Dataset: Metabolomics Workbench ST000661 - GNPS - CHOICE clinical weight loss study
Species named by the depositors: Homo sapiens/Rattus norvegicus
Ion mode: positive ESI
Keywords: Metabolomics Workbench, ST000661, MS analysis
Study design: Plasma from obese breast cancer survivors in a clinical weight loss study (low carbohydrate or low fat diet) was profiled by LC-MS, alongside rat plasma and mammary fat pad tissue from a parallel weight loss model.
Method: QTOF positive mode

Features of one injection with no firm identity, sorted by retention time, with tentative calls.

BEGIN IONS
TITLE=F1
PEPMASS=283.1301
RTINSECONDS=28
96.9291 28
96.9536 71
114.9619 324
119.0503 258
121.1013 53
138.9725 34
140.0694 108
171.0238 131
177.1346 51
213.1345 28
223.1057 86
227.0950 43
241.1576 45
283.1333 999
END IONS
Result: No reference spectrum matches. No confident formula. Fragments with one fitting formula: 121.1013 C9H13+.

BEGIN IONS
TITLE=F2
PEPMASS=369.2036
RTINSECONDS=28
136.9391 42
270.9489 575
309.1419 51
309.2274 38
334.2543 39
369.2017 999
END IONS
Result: The ion is C21H30NaO4+. Another ion of the same compound would help confirm this.

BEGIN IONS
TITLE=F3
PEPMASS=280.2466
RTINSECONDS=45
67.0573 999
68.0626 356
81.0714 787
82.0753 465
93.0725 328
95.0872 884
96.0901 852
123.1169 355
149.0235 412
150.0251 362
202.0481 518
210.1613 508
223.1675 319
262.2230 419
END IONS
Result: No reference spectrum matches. No confident formula.

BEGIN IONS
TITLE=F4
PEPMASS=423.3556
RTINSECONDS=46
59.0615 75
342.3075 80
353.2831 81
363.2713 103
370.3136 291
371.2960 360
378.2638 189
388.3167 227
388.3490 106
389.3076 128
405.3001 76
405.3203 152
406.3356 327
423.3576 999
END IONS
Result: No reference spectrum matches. No confident formula. Precursor loses H2O + NH3 to 388.3167. Fragments with one fitting formula: 59.0615 C2H7N2+.

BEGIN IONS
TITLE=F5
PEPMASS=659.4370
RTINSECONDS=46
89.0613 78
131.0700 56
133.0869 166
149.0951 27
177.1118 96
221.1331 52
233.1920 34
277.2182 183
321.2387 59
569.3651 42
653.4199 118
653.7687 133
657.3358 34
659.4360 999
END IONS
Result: Best ion formula, uncertain: C35H63O11+.

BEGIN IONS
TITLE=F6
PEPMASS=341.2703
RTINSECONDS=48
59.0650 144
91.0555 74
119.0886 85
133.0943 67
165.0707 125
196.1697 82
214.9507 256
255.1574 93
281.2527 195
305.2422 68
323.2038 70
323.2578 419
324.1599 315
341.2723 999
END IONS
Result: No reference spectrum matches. No confident formula. Precursor loses H2O to 323.2578. Fragments with one fitting formula: 91.0555 C7H7+. Often a marker: 91.0555 (benzyl or tropylium); isomers are possible.

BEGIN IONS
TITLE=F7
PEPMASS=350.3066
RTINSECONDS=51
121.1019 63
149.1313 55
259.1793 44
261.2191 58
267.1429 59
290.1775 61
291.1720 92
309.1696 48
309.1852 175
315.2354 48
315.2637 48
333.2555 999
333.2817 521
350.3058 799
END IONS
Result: The ion is C22H40NO2+.

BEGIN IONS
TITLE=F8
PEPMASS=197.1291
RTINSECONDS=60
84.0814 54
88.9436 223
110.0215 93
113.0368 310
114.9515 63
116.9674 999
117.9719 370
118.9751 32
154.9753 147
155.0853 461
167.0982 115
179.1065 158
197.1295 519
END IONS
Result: Best ion formula, uncertain: C10H17N2O2+. The call may need more than this one scan. Some main peaks are unassigned, so the spectrum may be mixed.

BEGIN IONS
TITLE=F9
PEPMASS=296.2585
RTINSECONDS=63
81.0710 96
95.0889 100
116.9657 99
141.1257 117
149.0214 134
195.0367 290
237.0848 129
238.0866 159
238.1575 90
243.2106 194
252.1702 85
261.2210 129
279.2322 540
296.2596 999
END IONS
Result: The ion is C18H34NO2+.

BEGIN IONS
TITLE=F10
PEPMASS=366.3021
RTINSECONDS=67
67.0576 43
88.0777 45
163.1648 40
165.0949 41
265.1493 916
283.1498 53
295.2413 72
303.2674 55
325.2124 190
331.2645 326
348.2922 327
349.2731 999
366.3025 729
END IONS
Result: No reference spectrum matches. No confident formula. Precursor loses H2O to 348.2922, H2O + NH3 to 331.2645.

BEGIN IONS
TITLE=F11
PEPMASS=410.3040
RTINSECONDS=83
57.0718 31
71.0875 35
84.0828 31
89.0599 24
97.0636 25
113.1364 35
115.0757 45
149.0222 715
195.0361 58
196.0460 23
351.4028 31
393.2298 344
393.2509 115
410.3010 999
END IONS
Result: The ion is C22H45KNO3+. Another ion of the same compound would help confirm this.

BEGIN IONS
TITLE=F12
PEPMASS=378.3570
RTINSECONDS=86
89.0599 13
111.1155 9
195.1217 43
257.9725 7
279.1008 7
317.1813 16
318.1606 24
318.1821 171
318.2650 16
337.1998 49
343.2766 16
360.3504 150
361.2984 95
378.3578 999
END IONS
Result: Best ion formula, uncertain: C21H48NO4+. The call may need more than this one scan.

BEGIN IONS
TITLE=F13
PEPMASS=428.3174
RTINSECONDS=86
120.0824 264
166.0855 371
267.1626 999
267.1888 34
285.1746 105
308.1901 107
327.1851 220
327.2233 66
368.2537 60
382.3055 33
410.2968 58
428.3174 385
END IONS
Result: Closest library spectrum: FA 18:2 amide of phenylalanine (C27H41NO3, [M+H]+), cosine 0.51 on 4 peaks; too weak to name it. No confident formula.

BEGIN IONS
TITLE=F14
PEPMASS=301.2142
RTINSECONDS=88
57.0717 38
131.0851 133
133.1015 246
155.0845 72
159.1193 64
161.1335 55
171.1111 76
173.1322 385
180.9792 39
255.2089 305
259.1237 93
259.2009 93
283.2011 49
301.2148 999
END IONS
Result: Best ion formula, uncertain: C18H30NaO2+. Another ion of the same compound would help confirm this.
Peak formulas, by exact mass: m/z 131.0851 C10H11+ (C8H19NaO2 lost); m/z 133.1015 C10H13+ (C8H17NaO2 lost); m/z 161.1335 C12H17+ (C6H13NaO2 lost); m/z 173.1322 C13H17+ (C5H13NaO2 lost); m/z 301.2148 C18H30NaO2+ (precursor)

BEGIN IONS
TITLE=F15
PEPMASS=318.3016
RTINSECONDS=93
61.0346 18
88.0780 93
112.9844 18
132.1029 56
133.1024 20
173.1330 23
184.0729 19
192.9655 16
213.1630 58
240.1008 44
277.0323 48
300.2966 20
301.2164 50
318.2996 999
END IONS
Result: Best ion formula, uncertain: C18H40NO3+. This scan alone may not settle the call.

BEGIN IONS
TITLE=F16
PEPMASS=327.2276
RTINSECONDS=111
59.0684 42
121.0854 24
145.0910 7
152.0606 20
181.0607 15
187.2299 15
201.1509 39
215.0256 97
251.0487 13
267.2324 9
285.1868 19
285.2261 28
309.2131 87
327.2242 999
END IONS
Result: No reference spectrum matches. No confident formula. Fragments with one fitting formula: 121.0854 C5H13O3+.

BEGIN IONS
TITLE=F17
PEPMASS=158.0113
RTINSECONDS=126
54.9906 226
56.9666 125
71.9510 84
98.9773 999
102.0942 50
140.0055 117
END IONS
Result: Reads as inorganic or metal-containing ion.

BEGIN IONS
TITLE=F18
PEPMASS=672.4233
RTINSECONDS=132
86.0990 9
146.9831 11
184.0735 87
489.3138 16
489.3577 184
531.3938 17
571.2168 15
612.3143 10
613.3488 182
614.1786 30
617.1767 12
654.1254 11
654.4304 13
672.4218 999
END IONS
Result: Best ion formula, uncertain: C33H64NNaO9P+. This scan alone may not settle the call.
Peak formulas, by exact mass: m/z 146.9831 C2H5NaO4P+; m/z 613.3488 C30H55NaO9P+ (C3H9N lost); m/z 672.4218 C33H64NNaO9P+ (precursor)

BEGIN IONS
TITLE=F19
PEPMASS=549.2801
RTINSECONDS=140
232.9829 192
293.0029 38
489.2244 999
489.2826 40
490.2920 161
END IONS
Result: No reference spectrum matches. Formula candidates: C24H47NaO10P+, score 0.41.

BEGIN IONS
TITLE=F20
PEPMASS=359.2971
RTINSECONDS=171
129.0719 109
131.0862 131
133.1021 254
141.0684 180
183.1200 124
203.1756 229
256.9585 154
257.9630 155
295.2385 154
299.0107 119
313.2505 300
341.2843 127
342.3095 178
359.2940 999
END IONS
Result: Best ion formula, uncertain: C24H39O2+.

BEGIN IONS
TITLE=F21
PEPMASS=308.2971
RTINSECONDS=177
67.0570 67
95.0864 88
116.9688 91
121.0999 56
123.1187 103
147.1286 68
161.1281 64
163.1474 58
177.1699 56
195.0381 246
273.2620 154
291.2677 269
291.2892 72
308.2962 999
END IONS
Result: Best ion formula, uncertain: C20H38NO+.

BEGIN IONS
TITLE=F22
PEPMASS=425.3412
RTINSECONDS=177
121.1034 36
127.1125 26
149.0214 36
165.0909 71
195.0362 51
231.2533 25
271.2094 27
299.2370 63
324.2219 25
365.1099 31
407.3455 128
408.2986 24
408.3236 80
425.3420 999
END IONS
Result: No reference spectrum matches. No confident formula. Fragments with one fitting formula: 127.1125 C8H15O+.

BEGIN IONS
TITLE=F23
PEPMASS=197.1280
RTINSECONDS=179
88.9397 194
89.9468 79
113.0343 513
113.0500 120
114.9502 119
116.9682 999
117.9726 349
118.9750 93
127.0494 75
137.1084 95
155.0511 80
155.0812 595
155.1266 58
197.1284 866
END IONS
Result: Best ion formula, uncertain: C10H17N2O2+. The call may need more than this one scan.

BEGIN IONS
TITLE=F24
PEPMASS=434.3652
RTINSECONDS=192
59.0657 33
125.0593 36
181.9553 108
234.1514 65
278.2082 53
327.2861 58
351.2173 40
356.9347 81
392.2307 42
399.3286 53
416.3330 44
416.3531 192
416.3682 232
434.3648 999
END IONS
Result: Best ion formula, uncertain: C27H48NO3+.

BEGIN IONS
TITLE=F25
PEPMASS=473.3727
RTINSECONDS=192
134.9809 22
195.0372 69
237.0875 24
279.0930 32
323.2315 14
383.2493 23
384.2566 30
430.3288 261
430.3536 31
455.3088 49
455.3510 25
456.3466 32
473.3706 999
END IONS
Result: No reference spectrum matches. Formula candidates: C24H49N4O5+, score 0.47. Precursor loses NH3 to 456.3466.

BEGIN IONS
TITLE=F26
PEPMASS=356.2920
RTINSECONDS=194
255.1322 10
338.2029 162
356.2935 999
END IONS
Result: The ion is C22H39NNaO+. Another ion of the same compound would help confirm this.

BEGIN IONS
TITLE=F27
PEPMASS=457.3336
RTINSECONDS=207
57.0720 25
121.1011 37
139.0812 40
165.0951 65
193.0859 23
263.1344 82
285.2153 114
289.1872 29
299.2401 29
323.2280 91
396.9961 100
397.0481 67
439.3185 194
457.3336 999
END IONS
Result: Best ion formula, uncertain: C29H45O4+.

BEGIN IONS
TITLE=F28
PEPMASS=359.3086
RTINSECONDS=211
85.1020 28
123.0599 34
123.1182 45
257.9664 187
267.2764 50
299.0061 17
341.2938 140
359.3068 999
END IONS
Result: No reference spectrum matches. No confident formula. Fragments with one fitting formula: 123.1182 C9H15+, 85.1020 C6H13+.

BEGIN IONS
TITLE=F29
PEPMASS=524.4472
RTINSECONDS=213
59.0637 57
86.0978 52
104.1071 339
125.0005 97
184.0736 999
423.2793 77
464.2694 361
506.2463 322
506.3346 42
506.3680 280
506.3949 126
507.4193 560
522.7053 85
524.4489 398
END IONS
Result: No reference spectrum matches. No confident formula. Precursor loses NH3 to 507.4193. Fragments with one fitting formula: 104.1071 C5H14NO+. Often a marker: 104.1071 (choline); isomers are possible.
